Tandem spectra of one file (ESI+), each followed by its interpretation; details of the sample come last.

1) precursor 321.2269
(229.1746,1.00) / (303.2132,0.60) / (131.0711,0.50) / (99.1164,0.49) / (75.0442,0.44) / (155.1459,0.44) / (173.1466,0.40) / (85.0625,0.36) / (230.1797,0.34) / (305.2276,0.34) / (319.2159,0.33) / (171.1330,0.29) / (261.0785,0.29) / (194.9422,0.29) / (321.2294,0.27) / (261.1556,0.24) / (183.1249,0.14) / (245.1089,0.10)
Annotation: Ion formula probably C16H33O6+. A better scan would help confirm this. Much of the strong signal is not assigned to this ion. It comes off at 5.0 min.

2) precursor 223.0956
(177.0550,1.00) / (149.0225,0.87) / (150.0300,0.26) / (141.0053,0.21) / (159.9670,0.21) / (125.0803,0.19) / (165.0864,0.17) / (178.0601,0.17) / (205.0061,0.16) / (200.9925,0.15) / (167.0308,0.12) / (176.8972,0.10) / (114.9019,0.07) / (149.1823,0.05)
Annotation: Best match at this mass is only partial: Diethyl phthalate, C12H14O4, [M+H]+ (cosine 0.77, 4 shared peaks). Formula candidates: C12H15O4+ (score 0.58, explains 36%). The first would be C12H14O4 as [M+H]+. If C12H15O4+: fragments: 177.0550 C10H9O3+, 149.0225 C8H5O3+. It comes off at 5.2 min.

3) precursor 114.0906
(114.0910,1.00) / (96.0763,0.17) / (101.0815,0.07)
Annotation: Ion formula C6H12NO+; adduct and structure open. A better scan would help confirm this. It comes off at 5.2 min.

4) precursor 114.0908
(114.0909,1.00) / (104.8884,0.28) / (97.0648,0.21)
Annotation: Ion formula C6H12NO+; adduct and structure open. A better scan would help confirm this. It comes off at 5.2 min.

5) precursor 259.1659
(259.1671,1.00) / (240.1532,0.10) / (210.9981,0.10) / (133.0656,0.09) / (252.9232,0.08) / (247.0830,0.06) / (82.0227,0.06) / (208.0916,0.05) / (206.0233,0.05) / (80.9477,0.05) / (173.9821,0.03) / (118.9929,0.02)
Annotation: Ion formula C15H24NaO2+; adduct and structure open. Another ion of the same compound would help confirm this. It comes off at 5.3 min.

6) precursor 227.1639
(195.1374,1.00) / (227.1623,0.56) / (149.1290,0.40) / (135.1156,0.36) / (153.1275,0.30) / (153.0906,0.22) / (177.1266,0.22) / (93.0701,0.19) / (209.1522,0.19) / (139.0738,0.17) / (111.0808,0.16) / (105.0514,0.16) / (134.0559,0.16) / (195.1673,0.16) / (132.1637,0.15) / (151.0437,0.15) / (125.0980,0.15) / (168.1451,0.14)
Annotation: Tentatively Methyl dihydrojasmonate, CCCCCC1C(=O)CCC1CC(=O)OC (C13H22O3, [M+H]+). (p = 0.56). It comes off at 5.3 min.
Ranked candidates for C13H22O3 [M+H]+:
  0.56 Methyl dihydrojasmonate, CCCCCC1C(=O)CCC1CC(=O)OC
  0.06 methyl 2-[2-(3-methylbutyl)-3-oxocyclopentyl]acetate, COC(=O)CC1CCC(=O)C1CCC(C)C
  0.04 methyl 2-hexyl-3-oxocyclopentane-1-carboxylate, CCCCCCC1C(=O)CCC1C(=O)OC
  0.34 not listed
Assigned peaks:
  93.0701: C7H9+
  111.0808: C7H11O+
  135.1156: C10H15+
  139.0738: C8H11O2+
  153.0906: C9H13O2+
  153.1275: C10H17O+
  177.1266: C12H17O+
  195.1374: C12H19O2+
  209.1522: C13H21O2+
  227.1623: precursor

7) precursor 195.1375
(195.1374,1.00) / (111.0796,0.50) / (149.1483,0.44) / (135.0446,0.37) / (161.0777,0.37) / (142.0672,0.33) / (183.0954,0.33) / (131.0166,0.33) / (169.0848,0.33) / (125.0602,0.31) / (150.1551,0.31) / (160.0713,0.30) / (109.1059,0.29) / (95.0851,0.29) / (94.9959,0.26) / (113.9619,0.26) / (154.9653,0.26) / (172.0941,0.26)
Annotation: Ion formula probably C12H19O2+. Possibly formed in the source. Much of the strong signal is not assigned to this ion. It comes off at 5.3 min.

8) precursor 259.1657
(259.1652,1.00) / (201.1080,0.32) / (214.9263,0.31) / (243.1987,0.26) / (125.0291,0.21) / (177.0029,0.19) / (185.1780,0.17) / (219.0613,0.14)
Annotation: Ion formula probably C15H24NaO2+. Another ion of the same compound would help confirm this. It comes off at 5.3 min.

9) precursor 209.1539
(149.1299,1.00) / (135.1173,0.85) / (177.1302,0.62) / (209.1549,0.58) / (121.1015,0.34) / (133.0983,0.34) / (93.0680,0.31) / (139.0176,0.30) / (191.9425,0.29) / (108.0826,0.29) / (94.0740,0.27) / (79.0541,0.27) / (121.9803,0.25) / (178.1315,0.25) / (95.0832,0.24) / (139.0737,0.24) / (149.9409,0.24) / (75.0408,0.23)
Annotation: Ion formula C13H21O2+; adduct and structure open. Much of the strong signal is not assigned to this ion. It comes off at 5.4 min.

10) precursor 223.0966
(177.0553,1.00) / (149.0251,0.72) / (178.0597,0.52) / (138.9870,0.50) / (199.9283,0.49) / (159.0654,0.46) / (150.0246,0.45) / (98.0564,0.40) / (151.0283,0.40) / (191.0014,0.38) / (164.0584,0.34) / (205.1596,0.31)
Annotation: Ion C12H15O4+, likely [M+H]+ of C12H14O4; structure open. Much of the strong signal is not assigned to this ion. It comes off at 5.4 min.

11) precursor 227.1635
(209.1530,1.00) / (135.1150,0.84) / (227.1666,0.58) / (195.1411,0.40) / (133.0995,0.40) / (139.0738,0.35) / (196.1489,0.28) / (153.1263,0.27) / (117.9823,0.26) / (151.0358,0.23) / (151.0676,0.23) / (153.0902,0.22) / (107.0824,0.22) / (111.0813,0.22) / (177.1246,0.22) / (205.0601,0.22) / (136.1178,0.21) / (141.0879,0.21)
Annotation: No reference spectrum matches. No confident formula. Mass differences fit H2O to 209.1530. Small ions: 111.0813 C7H11O+. It comes off at 5.4 min.

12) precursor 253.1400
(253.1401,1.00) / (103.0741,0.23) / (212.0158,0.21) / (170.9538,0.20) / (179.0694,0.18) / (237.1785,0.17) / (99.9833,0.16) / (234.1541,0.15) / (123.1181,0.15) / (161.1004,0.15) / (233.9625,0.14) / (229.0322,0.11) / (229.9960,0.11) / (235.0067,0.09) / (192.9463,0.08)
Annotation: Ion formula probably C12H22NaO4+. Another ion of the same compound would help confirm this. It comes off at 5.5 min.

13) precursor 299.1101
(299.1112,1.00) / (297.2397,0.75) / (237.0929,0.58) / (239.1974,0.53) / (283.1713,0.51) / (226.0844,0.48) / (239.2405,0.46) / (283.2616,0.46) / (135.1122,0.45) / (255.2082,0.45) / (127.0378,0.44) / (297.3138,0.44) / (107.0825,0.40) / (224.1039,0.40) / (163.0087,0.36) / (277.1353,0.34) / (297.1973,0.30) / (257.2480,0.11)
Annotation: Ion formula C12H20NaO7+; adduct and structure open. Another ion of the same compound would help confirm this. It comes off at 5.5 min.

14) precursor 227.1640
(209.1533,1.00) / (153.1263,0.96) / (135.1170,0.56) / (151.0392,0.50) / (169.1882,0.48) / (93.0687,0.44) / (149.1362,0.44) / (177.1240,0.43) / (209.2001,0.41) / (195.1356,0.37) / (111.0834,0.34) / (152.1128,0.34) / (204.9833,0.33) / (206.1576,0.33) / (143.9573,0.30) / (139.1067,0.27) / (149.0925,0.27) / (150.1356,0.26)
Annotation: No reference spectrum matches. Formula candidates: C13H23O3+ (score 0.53, explains 27%). If C13H23O3+: main product ions: 209.1533 C13H21O2+, 153.1263 C10H17O+, 135.1170 C10H15+, 93.0687 C7H9+. Mass differences fit H2O to 209.1533. It comes off at 5.5 min.

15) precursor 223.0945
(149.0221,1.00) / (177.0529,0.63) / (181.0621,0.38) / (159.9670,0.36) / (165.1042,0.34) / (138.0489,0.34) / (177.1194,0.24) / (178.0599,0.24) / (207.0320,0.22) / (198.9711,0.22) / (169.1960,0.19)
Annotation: Ion formula C12H15O4+; adduct and structure open. A better scan would help confirm this. Much of the strong signal is not assigned to this ion. It comes off at 5.5 min.

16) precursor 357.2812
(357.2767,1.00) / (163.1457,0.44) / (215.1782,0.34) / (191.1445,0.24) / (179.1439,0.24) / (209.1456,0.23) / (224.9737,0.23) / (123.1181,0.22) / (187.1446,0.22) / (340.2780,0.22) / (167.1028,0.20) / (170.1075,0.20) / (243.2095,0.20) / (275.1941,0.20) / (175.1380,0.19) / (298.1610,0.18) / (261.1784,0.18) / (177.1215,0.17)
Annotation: Ion formula probably C24H37O2+. A better scan would help confirm this. Much of the strong signal is not assigned to this ion. It comes off at 5.6 min.

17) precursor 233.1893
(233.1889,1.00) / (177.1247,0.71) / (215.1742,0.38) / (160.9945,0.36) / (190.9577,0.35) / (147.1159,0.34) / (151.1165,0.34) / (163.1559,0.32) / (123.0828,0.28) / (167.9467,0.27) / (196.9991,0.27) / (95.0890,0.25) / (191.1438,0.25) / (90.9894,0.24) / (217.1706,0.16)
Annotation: Ion formula probably C16H25O+. A better scan would help confirm this. Much of the strong signal is not assigned to this ion. It comes off at 5.6 min.

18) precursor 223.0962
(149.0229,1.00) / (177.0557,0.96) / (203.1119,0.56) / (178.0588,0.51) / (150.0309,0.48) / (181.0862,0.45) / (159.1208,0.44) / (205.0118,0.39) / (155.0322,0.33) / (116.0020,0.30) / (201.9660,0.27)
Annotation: Tentatively Diethyl phthalate, CCOC(=O)c1ccccc1C(=O)OCC (C12H14O4, [M+H]+). (p = 0.56). It comes off at 5.7 min.
Ranked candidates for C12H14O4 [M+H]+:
  0.56 Diethyl phthalate, CCOC(=O)c1ccccc1C(=O)OCC
  0.44 not listed
Assigned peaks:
  149.0229: C8H5O3+
  177.0557: C10H9O3+
  181.0862: C10H13O3+

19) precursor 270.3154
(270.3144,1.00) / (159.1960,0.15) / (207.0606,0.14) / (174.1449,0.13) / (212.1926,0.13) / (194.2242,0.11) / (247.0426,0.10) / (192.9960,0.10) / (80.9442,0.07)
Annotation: Ion formula probably C18H40N+. It comes off at 5.7 min.

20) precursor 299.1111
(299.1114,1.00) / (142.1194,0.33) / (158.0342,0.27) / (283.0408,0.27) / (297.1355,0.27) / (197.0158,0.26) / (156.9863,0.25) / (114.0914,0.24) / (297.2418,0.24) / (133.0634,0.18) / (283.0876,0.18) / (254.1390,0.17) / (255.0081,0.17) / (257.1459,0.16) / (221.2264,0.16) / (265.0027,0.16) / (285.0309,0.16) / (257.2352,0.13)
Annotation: Ion formula C12H20NaO7+; adduct and structure open. Another ion of the same compound would help confirm this. Much of the strong signal is not assigned to this ion. It comes off at 5.7 min.

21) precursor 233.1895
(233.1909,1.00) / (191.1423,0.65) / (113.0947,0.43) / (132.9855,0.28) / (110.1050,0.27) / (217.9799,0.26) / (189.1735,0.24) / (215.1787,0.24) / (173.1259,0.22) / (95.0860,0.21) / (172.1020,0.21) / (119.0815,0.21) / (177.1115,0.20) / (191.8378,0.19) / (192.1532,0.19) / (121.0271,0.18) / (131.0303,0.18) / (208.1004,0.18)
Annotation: Ion formula C16H25O+; adduct and structure open. A better scan would help confirm this. Much of the strong signal is not assigned to this ion. It comes off at 5.8 min.

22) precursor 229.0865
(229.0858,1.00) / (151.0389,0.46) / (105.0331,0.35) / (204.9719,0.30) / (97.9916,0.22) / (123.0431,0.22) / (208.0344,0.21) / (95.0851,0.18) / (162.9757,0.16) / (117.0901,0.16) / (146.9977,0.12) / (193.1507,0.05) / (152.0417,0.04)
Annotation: Ion C14H13O3+, likely [M+H]+ of C14H12O3; structure open. It comes off at 5.8 min.

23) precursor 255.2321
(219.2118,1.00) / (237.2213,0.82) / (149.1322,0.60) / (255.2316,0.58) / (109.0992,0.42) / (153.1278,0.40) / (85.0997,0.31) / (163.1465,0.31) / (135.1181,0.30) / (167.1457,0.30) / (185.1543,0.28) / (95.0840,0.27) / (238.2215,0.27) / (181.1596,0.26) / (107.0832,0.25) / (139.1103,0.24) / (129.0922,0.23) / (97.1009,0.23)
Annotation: Tentatively the lipid FA 16:1 (C16H30O2, [M+H]+). (p = 0.56). It comes off at 5.9 min.
Assigned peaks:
  85.0997: C6H13+
  95.0840: C7H11+
  97.1009: C7H13+
  129.0922: C7H13O2+
  135.1181: C10H15+
  139.1103: C9H15O+
  153.1278: C10H17O+
  181.1596: C12H21O+
  185.1543: C11H21O2+
  219.2118: C16H27+
  237.2213: C16H29O+
  255.2316: precursor

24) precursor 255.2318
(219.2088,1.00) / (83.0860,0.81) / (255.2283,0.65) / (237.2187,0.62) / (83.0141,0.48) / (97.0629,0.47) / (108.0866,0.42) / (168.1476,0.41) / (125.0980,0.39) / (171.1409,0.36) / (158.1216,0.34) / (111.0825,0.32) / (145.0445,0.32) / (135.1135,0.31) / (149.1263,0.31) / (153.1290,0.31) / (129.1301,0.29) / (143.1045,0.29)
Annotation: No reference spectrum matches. No confident formula. Mass differences fit 2 H2O to 219.2088. Small ions: 83.0860 C6H11+. It comes off at 5.9 min.

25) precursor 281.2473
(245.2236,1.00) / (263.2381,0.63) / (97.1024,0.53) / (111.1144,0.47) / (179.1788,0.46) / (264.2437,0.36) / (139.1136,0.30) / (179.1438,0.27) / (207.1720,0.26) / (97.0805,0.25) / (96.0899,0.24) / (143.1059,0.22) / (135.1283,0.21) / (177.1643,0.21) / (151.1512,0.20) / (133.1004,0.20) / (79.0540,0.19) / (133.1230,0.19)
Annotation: Ion formula C18H33O2+; adduct and structure open. It comes off at 6.3 min.

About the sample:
Organism listed for the study: Homo sapiens
Acquired on: maXis
Preparation in this study: Products extracted in 50:50 ethanol/water, dried, resuspended with internal standards (fluconazole, amitriptyline); UPLC C18 column, maXis Q-TOF, positive ESI, data-dependent MS/MS, m/z 80-2000.
This injection: material: personal beauty product; method: UPLC-Q-TOF maXis positive mode
Title: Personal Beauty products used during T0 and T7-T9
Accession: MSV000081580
